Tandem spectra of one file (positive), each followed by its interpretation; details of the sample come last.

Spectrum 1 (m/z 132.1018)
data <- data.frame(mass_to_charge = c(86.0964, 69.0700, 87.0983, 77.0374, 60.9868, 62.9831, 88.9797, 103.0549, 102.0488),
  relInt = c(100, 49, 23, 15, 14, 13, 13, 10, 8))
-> Ion C6H14NO2+, likely [M+H]+ of C6H13NO2; structure open. A better scan would help confirm this. Observed at 10.6 min.
Fragment ions: 86.0964 C5H12N+ (CH2O2 lost); 69.0700 C5H9+ (CH5NO2 lost)
Structure candidates for C6H13NO2 [M+H]+, most likely first: Isoleucine, CCC(C)C(N)C(=O)O: 30%; Leucine, CC(C)CC(N)C(=O)O: 7%; Norleucine, CCCCC(N)C(=O)O: 5%; none of these: 58%

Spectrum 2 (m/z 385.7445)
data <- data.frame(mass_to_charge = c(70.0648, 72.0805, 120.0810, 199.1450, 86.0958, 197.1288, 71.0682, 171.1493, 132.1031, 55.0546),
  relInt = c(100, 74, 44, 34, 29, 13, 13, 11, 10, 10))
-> By mass alone: 171.1493 C9H19N2O+, 120.0810 C8H10N+, 72.0805 C4H10N+, 70.0648 C4H8N+, 55.0546 C4H7+. Commonly read as 120.0810 (phenylalanine immonium), 70.0648 (proline immonium), though other structures fit. No formula scored well. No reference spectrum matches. Observed at 10.6 min.

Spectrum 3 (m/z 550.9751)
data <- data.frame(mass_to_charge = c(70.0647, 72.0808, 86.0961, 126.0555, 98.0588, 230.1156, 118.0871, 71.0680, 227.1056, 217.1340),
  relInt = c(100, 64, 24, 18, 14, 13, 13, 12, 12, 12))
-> By mass alone: 126.0555 C6H8NO2+, 118.0871 C5H12NO2+, 86.0961 C5H12N+, 72.0808 C4H10N+, 70.0647 C4H8N+. Commonly read as 86.0961 (leucine or isoleucine immonium), 70.0647 (proline immonium), though other structures fit. No formula scored well. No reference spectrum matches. Observed at 10.6 min.

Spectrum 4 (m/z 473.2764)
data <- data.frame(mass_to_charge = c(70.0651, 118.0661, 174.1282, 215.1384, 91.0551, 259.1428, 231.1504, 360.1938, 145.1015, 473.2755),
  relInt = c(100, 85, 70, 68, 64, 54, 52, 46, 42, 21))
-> Best ion formula, uncertain: C25H37N4O5+. Observed at 10.6 min.
Fragment ions: 473.2755 C25H37N4O5+ (precursor); 231.1504 C14H19N2O+; 215.1384 C10H19N2O3+; 174.1282 C12H16N+; 145.1015 C11H13+; 118.0661 C8H8N+; 91.0551 C7H7+; 70.0651 C4H8N+

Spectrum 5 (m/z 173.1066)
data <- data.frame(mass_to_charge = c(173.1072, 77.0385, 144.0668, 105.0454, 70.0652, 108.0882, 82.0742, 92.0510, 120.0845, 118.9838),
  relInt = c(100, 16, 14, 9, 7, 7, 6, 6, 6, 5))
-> The ion is C11H13N2+. A better scan would help confirm this. Observed at 10.6 min.

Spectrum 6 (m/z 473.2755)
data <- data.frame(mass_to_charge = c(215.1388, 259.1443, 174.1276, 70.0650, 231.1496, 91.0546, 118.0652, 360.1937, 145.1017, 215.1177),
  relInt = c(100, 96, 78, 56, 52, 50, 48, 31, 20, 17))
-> Best ion formula, uncertain: C25H37N4O5+. Observed at 10.6 min.
Fragment ions: 259.1443 C15H19N2O2+; 231.1496 C14H19N2O+; 215.1388 C10H19N2O3+; 215.1177 C13H15N2O+; 174.1276 C12H16N+; 145.1017 C11H13+; 118.0652 C8H8N+; 91.0546 C7H7+; 70.0650 C4H8N+

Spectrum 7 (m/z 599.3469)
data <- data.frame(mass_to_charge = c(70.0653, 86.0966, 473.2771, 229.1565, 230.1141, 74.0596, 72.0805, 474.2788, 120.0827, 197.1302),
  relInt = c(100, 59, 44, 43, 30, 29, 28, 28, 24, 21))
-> By mass alone: 86.0966 C5H12N+, 74.0596 C3H8NO+, 72.0805 C4H10N+, 70.0653 C4H8N+. Commonly read as 86.0966 (leucine or isoleucine immonium), 70.0653 (proline immonium), though other structures fit. No formula scored well. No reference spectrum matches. Observed at 10.6 min.

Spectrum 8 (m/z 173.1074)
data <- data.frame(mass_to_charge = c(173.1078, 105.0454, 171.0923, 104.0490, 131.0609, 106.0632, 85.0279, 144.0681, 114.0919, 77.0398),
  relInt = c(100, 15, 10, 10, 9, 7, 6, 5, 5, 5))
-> The ion is C11H13N2+. Observed at 10.6 min.

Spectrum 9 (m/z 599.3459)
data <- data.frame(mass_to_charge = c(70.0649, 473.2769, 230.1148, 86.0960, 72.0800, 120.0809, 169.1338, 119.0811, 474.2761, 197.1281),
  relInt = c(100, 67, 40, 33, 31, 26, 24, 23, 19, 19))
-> By mass alone: 169.1338 C9H17N2O+, 120.0809 C8H10N+, 119.0811 C4H11N2O2+, 86.0960 C5H12N+, 70.0649 C4H8N+. Commonly read as 120.0809 (phenylalanine immonium), 86.0960 (leucine or isoleucine immonium), 70.0649 (proline immonium), though other structures fit. No formula scored well. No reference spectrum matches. Observed at 10.6 min.

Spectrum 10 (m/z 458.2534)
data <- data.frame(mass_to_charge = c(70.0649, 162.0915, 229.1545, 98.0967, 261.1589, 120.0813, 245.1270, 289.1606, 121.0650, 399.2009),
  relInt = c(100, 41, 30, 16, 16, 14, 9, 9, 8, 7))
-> By mass alone: 121.0650 C8H9O+, 120.0813 C8H10N+, 98.0967 C6H12N+, 70.0649 C4H8N+. Commonly read as 70.0649 (proline immonium), though other structures fit. No formula scored well. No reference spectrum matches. Observed at 10.6 min.

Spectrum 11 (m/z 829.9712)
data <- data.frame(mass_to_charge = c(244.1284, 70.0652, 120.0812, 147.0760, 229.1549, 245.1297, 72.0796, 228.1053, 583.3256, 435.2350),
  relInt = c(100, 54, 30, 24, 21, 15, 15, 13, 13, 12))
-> By mass alone: 147.0760 C5H11N2O3+, 120.0812 C8H10N+, 70.0652 C4H8N+. Commonly read as 120.0812 (phenylalanine immonium), 70.0652 (proline immonium), though other structures fit. No formula scored well. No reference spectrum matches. Observed at 10.6 min.

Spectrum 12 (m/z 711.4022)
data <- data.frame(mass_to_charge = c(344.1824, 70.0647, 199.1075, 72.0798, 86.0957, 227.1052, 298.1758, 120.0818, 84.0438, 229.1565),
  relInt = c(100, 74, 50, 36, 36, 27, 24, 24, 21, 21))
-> By mass alone: 84.0438 C4H6NO+, 70.0647 C4H8N+. Commonly read as 84.0438 (glutamate or glutamine fragment), 70.0647 (proline immonium), though other structures fit. No formula scored well. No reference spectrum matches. Observed at 10.6 min.

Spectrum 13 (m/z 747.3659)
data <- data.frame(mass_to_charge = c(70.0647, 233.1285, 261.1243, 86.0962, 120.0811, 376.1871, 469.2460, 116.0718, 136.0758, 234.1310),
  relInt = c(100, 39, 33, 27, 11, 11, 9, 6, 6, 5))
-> By mass alone: 136.0758 C8H10NO+, 120.0811 C8H10N+, 86.0962 C5H12N+, 70.0647 C4H8N+. Commonly read as 86.0962 (leucine or isoleucine immonium), 70.0647 (proline immonium), though other structures fit. No formula scored well. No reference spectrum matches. Observed at 10.6 min.

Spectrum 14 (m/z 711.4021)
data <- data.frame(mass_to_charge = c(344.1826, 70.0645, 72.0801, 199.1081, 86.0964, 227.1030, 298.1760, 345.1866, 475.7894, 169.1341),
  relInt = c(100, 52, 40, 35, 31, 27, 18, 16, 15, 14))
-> By mass alone: 169.1341 C9H17N2O+, 86.0964 C5H12N+. Commonly read as 86.0964 (leucine or isoleucine immonium), though other structures fit. No formula scored well. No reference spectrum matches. Observed at 10.6 min.

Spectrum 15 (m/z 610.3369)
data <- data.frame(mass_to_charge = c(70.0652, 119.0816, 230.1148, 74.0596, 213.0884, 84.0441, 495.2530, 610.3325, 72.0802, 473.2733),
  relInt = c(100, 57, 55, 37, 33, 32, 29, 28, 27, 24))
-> By mass alone: 119.0816 C4H11N2O2+, 84.0441 C4H6NO+, 74.0596 C3H8NO+, 72.0802 C4H10N+, 70.0652 C4H8N+. Commonly read as 84.0441 (glutamate or glutamine fragment), 70.0652 (proline immonium), though other structures fit. No formula scored well. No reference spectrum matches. Observed at 10.6 min.

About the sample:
Organism: Pseudomonas aeruginosa
MS platform: timsTOF Pro
Study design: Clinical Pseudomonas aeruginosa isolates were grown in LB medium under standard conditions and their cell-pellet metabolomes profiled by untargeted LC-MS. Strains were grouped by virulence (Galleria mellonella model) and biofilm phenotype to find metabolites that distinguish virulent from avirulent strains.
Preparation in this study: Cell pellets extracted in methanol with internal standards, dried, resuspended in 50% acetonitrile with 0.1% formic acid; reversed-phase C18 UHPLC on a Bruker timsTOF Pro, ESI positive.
Time: grown to OD600 about 2
Strain: isolate F2059
Extract: methanol
Medium: LB medium
Method: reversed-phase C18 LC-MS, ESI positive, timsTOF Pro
Material: bacterial cell pellet
Project: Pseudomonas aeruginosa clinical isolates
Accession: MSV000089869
